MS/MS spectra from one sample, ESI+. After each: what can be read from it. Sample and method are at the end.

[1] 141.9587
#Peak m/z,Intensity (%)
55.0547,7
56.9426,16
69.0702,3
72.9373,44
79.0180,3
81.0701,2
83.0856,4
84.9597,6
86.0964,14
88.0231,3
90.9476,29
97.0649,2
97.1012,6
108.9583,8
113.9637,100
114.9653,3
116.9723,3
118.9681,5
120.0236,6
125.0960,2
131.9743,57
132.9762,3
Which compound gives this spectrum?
Likely inorganic or metal-containing ion. Estimated probability 0.80. Eluted at 2.4 min.

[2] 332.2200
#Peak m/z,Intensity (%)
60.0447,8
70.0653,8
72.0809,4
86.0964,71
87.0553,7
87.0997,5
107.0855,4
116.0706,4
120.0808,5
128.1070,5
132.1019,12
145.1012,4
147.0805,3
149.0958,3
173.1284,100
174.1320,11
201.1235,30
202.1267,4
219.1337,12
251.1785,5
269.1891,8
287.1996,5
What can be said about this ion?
Fragment formulas: 219.1337 C9H19N2O4+, 201.1235 C9H17N2O3+, 173.1284 C8H17N2O2+, 86.0964 C5H12N+. [M+H]+ of C15H29N3O5; a weak lead is Leu-Ser-Ile, CCC(C)C(NC(=O)C(CO)NC(=O)C(N)CC(C)C)C(=O)O or something close to it. Estimated probability 0.50. Eluted at 2.4 min.
Ranked candidates for C15H29N3O5 [M+H]+: 0.11 Ile-Ser-Ile, CCC(C)C(N)C(=O)NC(CO)C(=O)NC(C(=O)O)C(C)CC; 0.06 Leu-Ser-Leu, CC(C)CC(N)C(=O)NC(CO)C(=O)NC(CC(C)C)C(=O)O; 0.04 Ile-Ser-Leu, CCC(C)C(N)C(=O)NC(CO)C(=O)NC(CC(C)C)C(=O)O; 0.04 Leu-Ser-Ile, CCC(C)C(NC(=O)C(CO)NC(=O)C(N)CC(C)C)C(=O)O; 0.75 not listed

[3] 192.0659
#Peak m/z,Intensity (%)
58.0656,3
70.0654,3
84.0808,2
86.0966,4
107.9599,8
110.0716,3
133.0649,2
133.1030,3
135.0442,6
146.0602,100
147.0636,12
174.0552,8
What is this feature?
[M+H]+ of C10H9NO3; best candidate, uncertain: 5-hydroxyindole-3-acetic acid, O=C(O)Cc1c[nH]c2ccc(O)cc12. Class: Indoles and derivatives. Estimated probability 0.54. Eluted at 2.2 min.
Ranked candidates for C10H9NO3 [M+H]+: 0.54 5-hydroxyindole-3-acetic acid, O=C(O)Cc1c[nH]c2ccc(O)cc12; 0.07 (2-oxo-2,3-dihydro-1H-indol-3-yl)acetic acid, O=C(O)CC1C(O)=Nc2ccccc21; 0.39 not listed

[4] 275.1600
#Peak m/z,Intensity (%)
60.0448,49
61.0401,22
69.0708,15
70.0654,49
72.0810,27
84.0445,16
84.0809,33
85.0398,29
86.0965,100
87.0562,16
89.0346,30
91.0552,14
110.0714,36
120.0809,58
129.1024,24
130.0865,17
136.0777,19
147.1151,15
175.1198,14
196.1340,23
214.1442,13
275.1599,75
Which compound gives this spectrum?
Assigned ions: 120.0809 C8H10N+, 86.0965 C5H12N+. C12H23N2O5+; most likely C12H22N2O5 as [M+H]+. No structure assigned. Class: Carboxylic acids and derivatives. Estimated probability 0.83. Eluted at 2.2 min.

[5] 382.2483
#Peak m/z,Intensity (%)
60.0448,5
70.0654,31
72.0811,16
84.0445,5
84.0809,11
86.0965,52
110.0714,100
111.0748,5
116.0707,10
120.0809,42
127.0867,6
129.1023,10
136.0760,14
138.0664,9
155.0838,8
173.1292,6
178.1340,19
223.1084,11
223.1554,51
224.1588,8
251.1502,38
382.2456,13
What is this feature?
[M+H]+ of C18H31N5O4; a weak lead is CCC(C)C(NC(=O)C(Cc1cnc[nH]1)NC(=O)C(N)CC(C)C)C(=O)O or something close to it. Class: Polypeptides. Estimated probability 0.52. Eluted at 2.2 min.

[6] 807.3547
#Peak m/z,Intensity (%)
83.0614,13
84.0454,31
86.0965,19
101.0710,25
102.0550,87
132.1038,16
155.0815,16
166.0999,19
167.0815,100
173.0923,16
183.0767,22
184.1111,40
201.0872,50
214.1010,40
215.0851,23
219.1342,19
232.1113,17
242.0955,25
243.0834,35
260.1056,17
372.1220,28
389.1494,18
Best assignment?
Fragment formulas: 214.1010 C9H16N3OS+, 184.1111 C13H14N+, 102.0550 C4H8NO2+, 84.0454 C4H6NO+. C32H55N8O14S+; most likely C32H54N8O14S as [M+H]+. No structure assigned. Estimated probability 0.81. Eluted at 2.2 min.

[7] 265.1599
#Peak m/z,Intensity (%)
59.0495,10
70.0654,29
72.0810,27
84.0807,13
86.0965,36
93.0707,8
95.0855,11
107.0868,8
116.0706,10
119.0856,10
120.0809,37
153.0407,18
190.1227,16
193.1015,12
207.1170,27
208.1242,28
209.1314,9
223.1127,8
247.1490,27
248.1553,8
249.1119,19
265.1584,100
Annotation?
Mass differences fit H2O to 247.1490, C3H6 to 223.1127. Small ions: 95.0855 C7H11+, 86.0965 C5H12N+, 84.0807 C5H10N+, 72.0810 C4H10N+, 70.0654 C4H8N+. Possible markers: 86.0965 (leucine or isoleucine immonium), 84.0807 (lysine or pipecolate immonium), 70.0654 (proline immonium). Eluted at 2.5 min.

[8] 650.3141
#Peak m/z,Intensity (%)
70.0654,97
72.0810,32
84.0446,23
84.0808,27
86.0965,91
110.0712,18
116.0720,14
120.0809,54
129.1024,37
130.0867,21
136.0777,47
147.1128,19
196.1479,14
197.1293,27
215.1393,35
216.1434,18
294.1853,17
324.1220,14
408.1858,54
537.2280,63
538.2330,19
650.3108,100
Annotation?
Small ions: 120.0809 C8H10N+, 86.0965 C5H12N+, 84.0808 C5H10N+, 72.0810 C4H10N+, 70.0654 C4H8N+. Possible markers: 120.0809 (phenylalanine immonium), 86.0965 (leucine or isoleucine immonium), 84.0808 (lysine or pipecolate immonium). Eluted at 2.2 min.

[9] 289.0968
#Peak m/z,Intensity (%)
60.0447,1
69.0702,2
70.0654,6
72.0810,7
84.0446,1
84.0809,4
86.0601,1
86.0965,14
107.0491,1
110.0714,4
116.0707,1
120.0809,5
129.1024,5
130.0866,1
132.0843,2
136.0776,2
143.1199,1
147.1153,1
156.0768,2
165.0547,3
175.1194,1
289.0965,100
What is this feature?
Tentative formulas, best first: C10H17N4O4S+ (score 0.09, explains 93%). Small ions: 120.0809 C8H10N+, 86.0965 C5H12N+, 84.0809 C5H10N+, 72.0810 C4H10N+, 70.0654 C4H8N+. Possible markers: 120.0809 (phenylalanine immonium), 86.0965 (leucine or isoleucine immonium), 84.0809 (lysine or pipecolate immonium). Eluted at 2.2 min.

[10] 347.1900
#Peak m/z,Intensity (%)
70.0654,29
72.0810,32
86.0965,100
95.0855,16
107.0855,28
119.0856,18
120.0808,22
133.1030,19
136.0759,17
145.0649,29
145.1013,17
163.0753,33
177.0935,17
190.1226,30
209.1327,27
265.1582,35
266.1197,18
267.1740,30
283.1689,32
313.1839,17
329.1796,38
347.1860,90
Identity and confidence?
Tentative formulas, best first: C19H28N2O2P+ (score 0.11, explains 92%). Mass differences fit H2O to 329.1796. Small ions: 120.0808 C8H10N+, 107.0855 C8H11+, 86.0965 C5H12N+, 72.0810 C4H10N+, 70.0654 C4H8N+. Possible markers: 120.0808 (phenylalanine immonium), 86.0965 (leucine or isoleucine immonium), 70.0654 (proline immonium). Eluted at 2.5 min.

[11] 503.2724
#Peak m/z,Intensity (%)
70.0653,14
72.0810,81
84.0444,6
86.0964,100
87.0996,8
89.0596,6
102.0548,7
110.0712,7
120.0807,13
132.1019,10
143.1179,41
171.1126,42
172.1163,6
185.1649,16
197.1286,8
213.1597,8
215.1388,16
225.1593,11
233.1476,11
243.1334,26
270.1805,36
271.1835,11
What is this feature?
Assigned ions: 86.0964 C5H12N+, 72.0810 C4H10N+. Tentative composition C22H39N4O9+. Estimated probability 0.74. Eluted at 2.4 min.
Ranked candidates for C22H38N4O9 [M+H]+: 0.13 CC(C)CC(N)C(=O)NC(CCC(=O)O)C(=O)NC(CCC(=O)O)C(=O)NC(CC(C)C)C(=O)O; 0.87 not listed

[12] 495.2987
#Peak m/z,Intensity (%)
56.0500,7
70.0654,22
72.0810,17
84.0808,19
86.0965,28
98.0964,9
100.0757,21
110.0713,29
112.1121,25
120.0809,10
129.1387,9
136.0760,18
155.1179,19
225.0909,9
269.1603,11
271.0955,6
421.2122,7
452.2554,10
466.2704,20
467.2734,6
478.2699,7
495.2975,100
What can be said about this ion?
C28H39N4O4+; most likely C28H38N4O4 as [M+H]+. No structure assigned. Estimated probability 0.79. Eluted at 2.3 min.
Ranked candidates for C28H38N4O4 [M+H]+: 0.17 O=C1CC2NCCCNCCCCN(CCCN1)C(=O)CCc1ccc(O)c(c1)Oc1ccc2cc1 (in silico); 0.83 not listed

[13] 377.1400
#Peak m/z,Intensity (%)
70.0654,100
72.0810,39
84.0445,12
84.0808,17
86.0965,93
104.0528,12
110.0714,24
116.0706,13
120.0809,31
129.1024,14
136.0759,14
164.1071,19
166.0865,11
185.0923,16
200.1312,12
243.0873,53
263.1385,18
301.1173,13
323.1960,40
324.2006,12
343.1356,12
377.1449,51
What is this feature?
Small ions: 120.0809 C8H10N+, 86.0965 C5H12N+, 84.0808 C5H10N+, 72.0810 C4H10N+, 70.0654 C4H8N+. Possible markers: 120.0809 (phenylalanine immonium), 86.0965 (leucine or isoleucine immonium), 84.0808 (lysine or pipecolate immonium). Eluted at 2.2 min.

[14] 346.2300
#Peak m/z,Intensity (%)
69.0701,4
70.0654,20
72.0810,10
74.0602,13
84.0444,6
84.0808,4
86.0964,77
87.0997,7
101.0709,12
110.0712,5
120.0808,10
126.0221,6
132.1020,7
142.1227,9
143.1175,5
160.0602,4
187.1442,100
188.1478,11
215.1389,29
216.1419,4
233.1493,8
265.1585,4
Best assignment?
Small ions: 120.0808 C8H10N+, 101.0709 C4H9N2O+, 86.0964 C5H12N+, 74.0602 C3H8NO+, 70.0654 C4H8N+. Possible markers: 86.0964 (leucine or isoleucine immonium), 70.0654 (proline immonium). Eluted at 2.4 min.

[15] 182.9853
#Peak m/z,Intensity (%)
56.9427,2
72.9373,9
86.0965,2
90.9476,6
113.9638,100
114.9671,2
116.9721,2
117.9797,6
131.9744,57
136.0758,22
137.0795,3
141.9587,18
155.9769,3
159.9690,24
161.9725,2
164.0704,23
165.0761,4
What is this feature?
Likely inorganic or metal-containing ion. Estimated probability 0.80. Eluted at 2.5 min.

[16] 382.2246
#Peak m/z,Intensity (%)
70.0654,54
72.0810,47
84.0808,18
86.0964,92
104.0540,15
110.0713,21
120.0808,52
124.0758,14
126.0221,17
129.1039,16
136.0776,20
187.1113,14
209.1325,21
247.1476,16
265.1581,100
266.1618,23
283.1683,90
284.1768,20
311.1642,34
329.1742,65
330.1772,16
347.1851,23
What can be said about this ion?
Tentative composition C20H32NO6+. This scan alone may not settle the call. Estimated probability 0.72. Eluted at 2.5 min.

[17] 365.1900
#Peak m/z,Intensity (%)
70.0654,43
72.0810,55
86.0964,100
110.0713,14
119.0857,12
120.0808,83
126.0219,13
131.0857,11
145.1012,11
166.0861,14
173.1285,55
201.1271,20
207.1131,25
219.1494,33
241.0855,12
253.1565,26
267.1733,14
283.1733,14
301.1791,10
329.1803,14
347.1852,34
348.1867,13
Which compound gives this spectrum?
Tentative formulas, best first: C19H29N2O3S+ (score 0.11, explains 84%). Small ions: 120.0808 C8H10N+, 119.0857 C9H11+, 86.0964 C5H12N+, 72.0810 C4H10N+, 70.0654 C4H8N+. Possible markers: 120.0808 (phenylalanine immonium), 86.0964 (leucine or isoleucine immonium), 70.0654 (proline immonium). Eluted at 2.6 min.

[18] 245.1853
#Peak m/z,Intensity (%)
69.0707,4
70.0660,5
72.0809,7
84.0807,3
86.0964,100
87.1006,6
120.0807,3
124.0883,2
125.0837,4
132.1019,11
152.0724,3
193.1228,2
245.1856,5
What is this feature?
Fragment formulas: 132.1019 C6H14NO2+, 86.0964 C5H12N+. [M+H]+ of C12H24N2O3; a weak lead is H-Leu-Ile-OH, CCC(C)C(NC(=O)C(N)CC(C)C)C(=O)O or something close to it. Class: Carboxylic acids and derivatives. Estimated probability 0.50. Eluted at 2.4 min.
Ranked candidates for C12H24N2O3 [M+H]+: 0.06 Isoleucylisoleucine, CCC(C)C(N)C(=O)NC(C(=O)O)C(C)CC; 0.05 Leucylleucine, CC(C)CC(N)C(=O)NC(CC(C)C)C(=O)O; 0.05 H-Leu-Ile-OH, CCC(C)C(NC(=O)C(N)CC(C)C)C(=O)O; 0.04 H-Ile-Leu-OH, CCC(C)C(N)C(=O)NC(CC(C)C)C(=O)O; 0.80 not listed

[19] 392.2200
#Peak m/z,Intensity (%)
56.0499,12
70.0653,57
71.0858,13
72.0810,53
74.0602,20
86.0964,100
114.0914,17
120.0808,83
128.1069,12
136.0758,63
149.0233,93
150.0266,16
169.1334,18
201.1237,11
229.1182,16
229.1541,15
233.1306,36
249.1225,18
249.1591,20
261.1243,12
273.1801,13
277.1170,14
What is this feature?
Main product ions: 149.0233 C8H5O3+, 136.0758 C8H10NO+, 120.0808 C8H10N+, 86.0964 C5H12N+. [M+H]+ of C20H29N3O5; a weak lead is Tyr-Pro-Ile, CCC(C)C(NC(=O)C1CCCN1C(=O)C(N)Cc1ccc(O)cc1)C(=O)O or something close to it. Estimated probability 0.52. Eluted at 2.4 min.
Ranked candidates for C20H29N3O5 [M+H]+: 0.09 Tyr-Pro-Ile, CCC(C)C(NC(=O)C1CCCN1C(=O)C(N)Cc1ccc(O)cc1)C(=O)O; 0.04 Tyr-Pro-Leu, CC(C)CC(NC(=O)C1CCCN1C(=O)C(N)Cc1ccc(O)cc1)C(=O)O; 0.87 not listed

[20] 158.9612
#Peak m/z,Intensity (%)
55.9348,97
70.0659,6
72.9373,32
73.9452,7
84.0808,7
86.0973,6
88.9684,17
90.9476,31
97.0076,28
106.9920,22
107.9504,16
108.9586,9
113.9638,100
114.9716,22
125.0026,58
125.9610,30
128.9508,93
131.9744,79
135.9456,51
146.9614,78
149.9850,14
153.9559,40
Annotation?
Likely inorganic or metal-containing ion. Estimated probability 0.80. Eluted at 2.3 min.

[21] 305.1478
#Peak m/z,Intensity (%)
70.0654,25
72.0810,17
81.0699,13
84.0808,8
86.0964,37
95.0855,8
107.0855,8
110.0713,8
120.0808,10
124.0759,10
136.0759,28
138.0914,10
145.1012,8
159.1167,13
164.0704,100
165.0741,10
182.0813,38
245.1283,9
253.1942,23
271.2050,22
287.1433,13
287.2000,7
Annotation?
Small ions: 159.1167 C12H15+, 86.0964 C5H12N+, 81.0699 C6H9+, 72.0810 C4H10N+, 70.0654 C4H8N+. Possible markers: 86.0964 (leucine or isoleucine immonium), 70.0654 (proline immonium). Eluted at 2.5 min.

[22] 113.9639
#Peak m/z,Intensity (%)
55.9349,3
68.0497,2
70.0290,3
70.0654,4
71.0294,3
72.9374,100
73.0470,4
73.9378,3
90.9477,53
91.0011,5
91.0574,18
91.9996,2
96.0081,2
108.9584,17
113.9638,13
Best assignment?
Reads as iron adduct ion (FeC2H4NO+). Estimated probability 0.97. Eluted at 2.2 min.

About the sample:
Sample origin: Mus musculus
Mass spectrometer: Q Exactive
Sample: treatment: intermittent hypoxia and hypercapnia; medium: high-fat diet; time: age 13.5 weeks; material: feces; health: obstructive sleep apnea model; genotype: Ldlr knockout; method: RPLC positive mode Q Exactive
Dataset: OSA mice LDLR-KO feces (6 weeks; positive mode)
Tags: sleep apnea, atherosclerosis, gut microbiome, gut metabolome, metabolic diseases
MassIVE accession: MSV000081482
